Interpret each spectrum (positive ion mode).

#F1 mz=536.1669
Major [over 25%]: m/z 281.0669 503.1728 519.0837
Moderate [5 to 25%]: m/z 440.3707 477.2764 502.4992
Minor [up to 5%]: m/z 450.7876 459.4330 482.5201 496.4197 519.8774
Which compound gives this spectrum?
Likely siloxane background ion. A better scan would help confirm this. tR 3.9 min.

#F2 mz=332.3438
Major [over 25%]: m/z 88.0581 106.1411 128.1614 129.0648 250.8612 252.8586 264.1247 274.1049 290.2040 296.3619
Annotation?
Tentative composition C20H44NO2+. The selected precursor is its M+2 isotope peak. tR 9.0 min.

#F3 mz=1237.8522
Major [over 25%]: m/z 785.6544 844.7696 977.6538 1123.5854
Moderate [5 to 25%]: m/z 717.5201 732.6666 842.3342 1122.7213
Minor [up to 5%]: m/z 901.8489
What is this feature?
Tentative composition C61H113N12O14+. tR 18.9 min.
Candidates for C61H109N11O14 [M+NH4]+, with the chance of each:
- CCC1NC(=O)C(C(O)C(C)CC=CO)N(C)C(=O)C(C(C)C)N(C)C(=O)C(CC(C)C)N(C)C(=O)C(CC(C)(C)O)N(C)C(=O)C(C)NC(=O)C(C)NC(=O)C(CC(C)C)N(C)C(=O)C(C(C)C)NC(=O)C(CC(C)C)N(C)C(=O)CN(C)C1=O 20%
- CC=CCC(C)C(O)C1C(=O)NC(C(C)O)C(=O)N(C)C(C)C(=O)N(C)C(C(C)O)C(=O)NC(CC(C)C)C(=O)N(C)C(CC(C)C)C(=O)NC(C)C(=O)NC(C)C(=O)N(C)C(CC(C)C)C(=O)NC(CC(C)C)C(=O)N(C)C(C(C)C)C(=O)N1C 3%
- CC=CCC(C)C(O)C1C(=O)NC(C(C)O)C(=O)N(C)C(C)C(=O)N(C)C(C(C)OC)C(=O)NC(CC(C)C)C(=O)N(C)C(CC(C)C)C(=O)NC(C)C(=O)NC(C)C(=O)NC(CC(C)C)C(=O)NC(CC(C)C)C(=O)N(C)C(C(C)C)C(=O)N1C 3%
- something else 74%

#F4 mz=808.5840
Major [over 25%]: m/z 146.9823 [C2H5NaO4P+] 184.0739 603.5366 [C39H71O4+] 625.5185
Moderate [5 to 25%]: m/z 749.5112 [C41H75NaO8P+ (C3H9N lost)] 808.5865 [C44H84NNaO8P+ (precursor)]
Minor [up to 5%]: m/z 95.0859 265.2535 465.2393 467.2546
Annotation?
Ion C44H84NNaO8P+, likely [M+Na]+ of C44H84NO8P; structure open. tR 21.1 min.

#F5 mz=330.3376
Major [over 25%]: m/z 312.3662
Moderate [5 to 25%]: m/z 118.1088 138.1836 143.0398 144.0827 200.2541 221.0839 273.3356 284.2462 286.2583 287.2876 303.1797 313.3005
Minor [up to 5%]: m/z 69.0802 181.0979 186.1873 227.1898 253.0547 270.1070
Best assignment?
Tentative composition C20H44NO2+. Much of the strong signal is not assigned to this ion. tR 21.5 min.

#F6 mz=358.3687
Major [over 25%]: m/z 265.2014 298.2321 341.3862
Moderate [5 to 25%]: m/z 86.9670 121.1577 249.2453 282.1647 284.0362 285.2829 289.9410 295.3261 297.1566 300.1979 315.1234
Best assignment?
Tentative composition C22H48NO2+. tR 22.4 min.

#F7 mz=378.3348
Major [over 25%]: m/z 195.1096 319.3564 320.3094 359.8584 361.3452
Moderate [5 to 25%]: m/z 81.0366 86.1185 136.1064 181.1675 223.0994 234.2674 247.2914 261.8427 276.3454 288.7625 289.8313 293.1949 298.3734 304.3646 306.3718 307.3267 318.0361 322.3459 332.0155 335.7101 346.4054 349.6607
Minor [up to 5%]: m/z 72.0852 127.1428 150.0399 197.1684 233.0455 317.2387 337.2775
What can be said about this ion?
Tentative composition C22H45NNaO2+. This ion alone may not settle the call. Much of the strong signal is not assigned to this ion. tR 25.0 min.

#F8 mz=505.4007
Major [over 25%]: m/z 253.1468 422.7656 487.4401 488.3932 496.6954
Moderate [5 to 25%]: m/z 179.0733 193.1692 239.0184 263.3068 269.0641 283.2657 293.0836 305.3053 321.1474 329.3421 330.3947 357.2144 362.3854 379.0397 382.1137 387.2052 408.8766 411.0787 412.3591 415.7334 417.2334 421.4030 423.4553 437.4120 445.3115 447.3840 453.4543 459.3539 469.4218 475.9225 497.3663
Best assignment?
Tentative composition C30H53N2O4+. A better scan would help confirm this. Much of the strong signal is not assigned to this ion. tR 29.2 min.

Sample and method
Organism: Homo sapiens
Instrument: LTQ Orbitrap Velos
Study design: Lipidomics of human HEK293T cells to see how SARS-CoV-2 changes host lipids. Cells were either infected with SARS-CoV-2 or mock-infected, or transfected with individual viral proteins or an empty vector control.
This injection: treatment: viral protein orf8 plasmid; time: 48 h; strain: HEK293T; material: cells
Project: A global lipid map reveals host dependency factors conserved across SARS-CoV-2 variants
